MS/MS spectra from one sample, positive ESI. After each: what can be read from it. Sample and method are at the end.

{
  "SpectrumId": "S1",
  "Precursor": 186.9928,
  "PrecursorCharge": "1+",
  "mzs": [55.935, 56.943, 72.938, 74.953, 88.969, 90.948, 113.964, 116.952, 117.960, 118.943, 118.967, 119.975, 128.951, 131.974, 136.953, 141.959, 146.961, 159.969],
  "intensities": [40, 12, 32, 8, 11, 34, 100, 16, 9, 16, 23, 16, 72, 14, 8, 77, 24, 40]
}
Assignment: Reads as inorganic or metal-containing ion. Estimated probability 0.80. RT = 0.4 min

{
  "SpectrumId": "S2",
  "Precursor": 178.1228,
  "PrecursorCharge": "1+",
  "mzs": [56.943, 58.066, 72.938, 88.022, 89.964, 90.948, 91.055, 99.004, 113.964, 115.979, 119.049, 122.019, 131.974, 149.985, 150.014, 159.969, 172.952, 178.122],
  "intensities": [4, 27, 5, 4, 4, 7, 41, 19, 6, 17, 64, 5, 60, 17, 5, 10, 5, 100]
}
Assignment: The ion is C11H16NO+. RT = 0.4 min

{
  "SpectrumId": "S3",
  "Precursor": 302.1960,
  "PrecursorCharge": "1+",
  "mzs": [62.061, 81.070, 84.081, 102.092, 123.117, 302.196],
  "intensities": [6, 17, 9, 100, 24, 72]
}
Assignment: [M+H]+ of C15H27NO5; a weak lead is CC1(C)CC(OC(=O)CCC(=O)O)CC(C)(C)N1CCO or something close to it. Estimated probability 0.52. RT = 0.4 min.
Ranked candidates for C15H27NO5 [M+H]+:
- CC1(C)CC(OC(=O)CCC(=O)O)CC(C)(C)N1CCO, p=38%
- CC1(C)CC(O)CC(C)(C)N1CCOC(=O)CCC(=O)O, p=5%
- CCON1C(C)(C)CC(OC(=O)CCC(=O)O)CC1(C)C, p=4%
- CC(O)N1C(C)(C)CC(OC(=O)CCC(=O)O)CC1(C)C, p=3%
- not listed, p=50%
Annotated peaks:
- 302.196: C15H28NO5+ precursor
- 123.117: C9H15+
- 102.092: C5H12NO+
- 84.081: C5H10N+
- 81.070: C6H9+
- 62.061: C2H8NO+

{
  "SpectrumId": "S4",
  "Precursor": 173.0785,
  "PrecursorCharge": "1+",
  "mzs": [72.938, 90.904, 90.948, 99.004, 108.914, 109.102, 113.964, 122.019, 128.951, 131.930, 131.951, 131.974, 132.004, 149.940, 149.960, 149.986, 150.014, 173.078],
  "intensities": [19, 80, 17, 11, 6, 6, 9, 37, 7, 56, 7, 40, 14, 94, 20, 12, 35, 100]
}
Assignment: Reads as inorganic or metal-containing ion. This scan alone may not settle the call. Estimated probability 0.78. RT = 0.4 min

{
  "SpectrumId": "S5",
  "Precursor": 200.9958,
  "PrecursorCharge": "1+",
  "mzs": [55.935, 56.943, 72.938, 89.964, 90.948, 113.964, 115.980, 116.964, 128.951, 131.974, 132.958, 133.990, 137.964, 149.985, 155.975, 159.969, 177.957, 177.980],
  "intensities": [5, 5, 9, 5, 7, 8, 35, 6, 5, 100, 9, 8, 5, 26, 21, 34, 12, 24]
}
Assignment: Reads as inorganic or metal-containing ion. Estimated probability 0.80. RT = 0.4 min

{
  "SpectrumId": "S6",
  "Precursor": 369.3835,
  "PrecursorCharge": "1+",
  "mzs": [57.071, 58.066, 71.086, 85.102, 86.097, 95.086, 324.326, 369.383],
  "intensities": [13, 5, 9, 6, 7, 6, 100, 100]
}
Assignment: Likely Stearamidopropyl dimethylamine, CCCCCCCCCCCCCCCCCC(=O)NCCCN(C)C or a close isomer (C23H48N2O, [M+H]+). Likely class: Fatty Acyls. Estimated probability 0.72. RT = 0.4 min.
Ranked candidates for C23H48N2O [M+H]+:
- Stearamidopropyl dimethylamine, CCCCCCCCCCCCCCCCCC(=O)NCCCN(C)C, p=72%
- N-[3-(dimethylamino)propyl]-16-methylheptadecanamide, CC(C)CCCCCCCCCCCCCCC(=O)NCCCN(C)C, p=10%
- not listed, p=18%
Annotated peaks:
- 369.383: C23H49N2O+ precursor
- 324.326: C21H42NO+
- 95.086: C7H11+
- 86.097: C5H12N+
- 85.102: C6H13+
- 71.086: C5H11+
- 58.066: C3H8N+
- 57.071: C4H9+

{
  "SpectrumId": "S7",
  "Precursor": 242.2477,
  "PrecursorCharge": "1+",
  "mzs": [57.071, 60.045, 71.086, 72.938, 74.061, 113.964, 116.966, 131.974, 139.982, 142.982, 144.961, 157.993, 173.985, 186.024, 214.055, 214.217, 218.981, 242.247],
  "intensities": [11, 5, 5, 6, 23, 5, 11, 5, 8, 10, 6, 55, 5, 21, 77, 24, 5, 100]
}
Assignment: Tentative composition C15H32NO+. RT = 0.5 min

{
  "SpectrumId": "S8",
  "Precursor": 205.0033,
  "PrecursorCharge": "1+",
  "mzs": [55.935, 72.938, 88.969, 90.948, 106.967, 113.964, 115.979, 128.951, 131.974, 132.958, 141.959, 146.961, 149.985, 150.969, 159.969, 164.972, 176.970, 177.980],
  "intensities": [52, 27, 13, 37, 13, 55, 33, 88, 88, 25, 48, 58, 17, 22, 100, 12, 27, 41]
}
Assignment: Reads as inorganic or metal-containing ion. Estimated probability 0.80. RT = 0.5 min

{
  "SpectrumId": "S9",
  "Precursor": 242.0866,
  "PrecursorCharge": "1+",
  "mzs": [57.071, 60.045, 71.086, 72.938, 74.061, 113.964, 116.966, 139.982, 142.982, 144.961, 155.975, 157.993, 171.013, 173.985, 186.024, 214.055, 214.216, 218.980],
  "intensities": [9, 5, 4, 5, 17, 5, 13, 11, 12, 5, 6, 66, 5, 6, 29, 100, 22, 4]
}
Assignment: Precursor loses C2H4 to 214.055, C4H8 to 186.024. By mass alone: 74.061 C3H8NO+, 60.045 C2H6NO+, 57.071 C4H9+. RT = 0.5 min

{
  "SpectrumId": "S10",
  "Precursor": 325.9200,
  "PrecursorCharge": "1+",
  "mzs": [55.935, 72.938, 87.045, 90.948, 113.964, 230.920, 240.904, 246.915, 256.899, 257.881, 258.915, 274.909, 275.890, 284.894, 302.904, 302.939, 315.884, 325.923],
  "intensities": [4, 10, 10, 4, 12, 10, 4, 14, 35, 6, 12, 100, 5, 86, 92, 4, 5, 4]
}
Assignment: Reads as inorganic or metal-containing ion. Estimated probability 0.80. RT = 0.5 min

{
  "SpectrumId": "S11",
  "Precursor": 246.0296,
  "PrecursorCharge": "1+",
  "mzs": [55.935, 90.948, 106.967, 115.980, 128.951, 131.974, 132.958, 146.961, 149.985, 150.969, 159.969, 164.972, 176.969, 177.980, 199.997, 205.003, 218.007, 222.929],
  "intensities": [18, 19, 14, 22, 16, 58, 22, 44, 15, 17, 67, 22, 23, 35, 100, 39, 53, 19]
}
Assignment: Reads as inorganic or metal-containing ion. Estimated probability 0.65. RT = 0.5 min

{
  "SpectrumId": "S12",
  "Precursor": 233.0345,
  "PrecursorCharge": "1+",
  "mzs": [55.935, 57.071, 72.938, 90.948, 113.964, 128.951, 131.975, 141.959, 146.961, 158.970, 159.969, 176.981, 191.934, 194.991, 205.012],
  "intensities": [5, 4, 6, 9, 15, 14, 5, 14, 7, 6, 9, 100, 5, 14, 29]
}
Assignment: Reads as inorganic or metal-containing ion. Estimated probability 0.80. RT = 0.5 min

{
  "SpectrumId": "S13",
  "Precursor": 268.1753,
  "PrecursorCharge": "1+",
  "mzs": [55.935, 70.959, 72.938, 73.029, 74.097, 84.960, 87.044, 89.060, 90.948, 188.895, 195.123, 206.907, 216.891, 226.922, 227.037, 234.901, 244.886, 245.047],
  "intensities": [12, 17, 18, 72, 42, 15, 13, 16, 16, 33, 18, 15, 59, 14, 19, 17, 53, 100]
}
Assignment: By mass alone: 89.060 C4H9O2+, 74.097 C4H12N+. Possible markers: 89.060 (polyethylene glycol unit). RT = 0.5 min

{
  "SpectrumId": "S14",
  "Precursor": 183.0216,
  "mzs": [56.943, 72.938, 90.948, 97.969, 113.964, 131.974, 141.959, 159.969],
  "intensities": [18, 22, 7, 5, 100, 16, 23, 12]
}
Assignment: Reads as inorganic or metal-containing ion. Estimated probability 0.80. RT = 0.5 min

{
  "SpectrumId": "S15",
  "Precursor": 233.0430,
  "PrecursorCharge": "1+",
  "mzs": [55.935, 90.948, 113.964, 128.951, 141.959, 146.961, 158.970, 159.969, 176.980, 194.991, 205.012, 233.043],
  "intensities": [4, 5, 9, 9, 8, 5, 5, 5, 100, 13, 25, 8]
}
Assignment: Reads as inorganic or metal-containing ion. Estimated probability 0.65. RT = 0.5 min

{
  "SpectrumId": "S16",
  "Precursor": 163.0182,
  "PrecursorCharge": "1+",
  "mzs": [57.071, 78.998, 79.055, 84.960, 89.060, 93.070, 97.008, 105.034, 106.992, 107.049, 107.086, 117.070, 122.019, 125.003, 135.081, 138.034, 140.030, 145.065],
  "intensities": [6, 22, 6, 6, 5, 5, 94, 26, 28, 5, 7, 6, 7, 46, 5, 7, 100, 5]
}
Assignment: By mass alone: 79.055 C6H7+. RT = 0.5 min

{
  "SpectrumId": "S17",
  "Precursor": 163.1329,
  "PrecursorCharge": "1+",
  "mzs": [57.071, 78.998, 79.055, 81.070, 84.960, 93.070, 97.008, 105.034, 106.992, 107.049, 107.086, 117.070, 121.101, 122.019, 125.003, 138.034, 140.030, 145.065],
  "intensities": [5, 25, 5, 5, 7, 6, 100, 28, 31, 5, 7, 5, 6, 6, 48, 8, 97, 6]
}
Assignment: Tentative composition C8H19O3+. Some main peaks are unassigned, so the spectrum may be mixed. RT = 0.5 min

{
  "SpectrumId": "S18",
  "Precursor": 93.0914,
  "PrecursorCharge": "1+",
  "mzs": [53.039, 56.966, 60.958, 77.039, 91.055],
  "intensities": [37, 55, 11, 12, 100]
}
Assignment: Unassigned. RT = 0.5 min

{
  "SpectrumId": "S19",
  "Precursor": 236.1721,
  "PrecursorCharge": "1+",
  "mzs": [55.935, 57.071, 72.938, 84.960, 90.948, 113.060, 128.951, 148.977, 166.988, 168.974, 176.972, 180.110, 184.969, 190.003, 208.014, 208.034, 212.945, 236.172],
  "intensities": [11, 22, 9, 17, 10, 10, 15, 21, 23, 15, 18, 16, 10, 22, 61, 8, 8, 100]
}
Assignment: Tentative composition C15H23O2+. The selected precursor is its M+1 isotope peak. RT = 0.5 min

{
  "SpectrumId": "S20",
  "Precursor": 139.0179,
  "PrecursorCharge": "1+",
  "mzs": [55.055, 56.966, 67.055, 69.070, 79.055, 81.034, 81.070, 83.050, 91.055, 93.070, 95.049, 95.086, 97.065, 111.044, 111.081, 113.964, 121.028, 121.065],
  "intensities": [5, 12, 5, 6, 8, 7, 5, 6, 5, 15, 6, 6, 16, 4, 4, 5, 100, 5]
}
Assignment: Reads as inorganic or metal-containing ion. This scan alone may not settle the call. Estimated probability 0.78. RT = 0.5 min

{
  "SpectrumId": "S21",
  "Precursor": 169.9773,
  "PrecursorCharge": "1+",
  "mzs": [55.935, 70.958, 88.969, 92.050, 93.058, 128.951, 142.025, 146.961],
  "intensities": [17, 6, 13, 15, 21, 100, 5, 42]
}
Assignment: Reads as inorganic or metal-containing ion. Estimated probability 0.80. RT = 0.6 min

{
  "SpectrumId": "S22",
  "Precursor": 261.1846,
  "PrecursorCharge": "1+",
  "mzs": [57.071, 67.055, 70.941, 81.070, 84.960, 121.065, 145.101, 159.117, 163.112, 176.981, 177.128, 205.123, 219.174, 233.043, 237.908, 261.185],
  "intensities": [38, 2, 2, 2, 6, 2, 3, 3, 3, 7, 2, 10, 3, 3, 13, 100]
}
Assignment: Tentative composition C17H25O2+. This spectrum alone may not be enough to confirm it. Estimated probability 0.57. RT = 0.6 min.
Annotated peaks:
- 261.185: C17H25O2+ precursor
- 219.174: C15H23O+
- 205.123: C13H17O2+
- 177.128: C12H17O+
- 163.112: C11H15O+
- 159.117: C12H15+
- 145.101: C11H13+
- 121.065: C8H9O+
- 81.070: C6H9+
- 67.055: C5H7+
- 57.071: C4H9+

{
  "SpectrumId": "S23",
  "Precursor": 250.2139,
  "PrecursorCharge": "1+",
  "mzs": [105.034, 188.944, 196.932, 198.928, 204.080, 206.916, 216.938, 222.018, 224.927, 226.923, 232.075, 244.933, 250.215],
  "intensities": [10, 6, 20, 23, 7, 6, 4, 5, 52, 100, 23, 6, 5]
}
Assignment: The ion is C14H29NNaO+. This ion alone may not settle the call. Some main peaks are unassigned, so the spectrum may be mixed. RT = 0.6 min

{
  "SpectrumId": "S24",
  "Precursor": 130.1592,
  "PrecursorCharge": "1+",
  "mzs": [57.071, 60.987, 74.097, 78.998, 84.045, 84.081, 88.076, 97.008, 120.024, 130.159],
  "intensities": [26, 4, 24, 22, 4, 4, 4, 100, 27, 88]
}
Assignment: Tentative composition C8H20N+. Some main peaks are unassigned, so the spectrum may be mixed. RT = 0.6 min

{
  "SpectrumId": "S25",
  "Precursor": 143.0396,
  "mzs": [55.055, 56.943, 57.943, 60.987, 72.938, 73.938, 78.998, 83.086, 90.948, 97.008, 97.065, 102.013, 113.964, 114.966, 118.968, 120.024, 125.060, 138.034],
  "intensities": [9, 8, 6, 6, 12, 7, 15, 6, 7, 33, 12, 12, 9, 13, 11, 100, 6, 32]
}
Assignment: By mass alone: 97.065 C6H9O+, 55.055 C4H7+. RT = 0.6 min

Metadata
Instrument: Q Exactive
Study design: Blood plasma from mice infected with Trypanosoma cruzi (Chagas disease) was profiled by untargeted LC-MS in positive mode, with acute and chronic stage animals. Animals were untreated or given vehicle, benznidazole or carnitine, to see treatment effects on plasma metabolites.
Method: polar C18, positive mode, Q Exactive
Run type: blank
Study: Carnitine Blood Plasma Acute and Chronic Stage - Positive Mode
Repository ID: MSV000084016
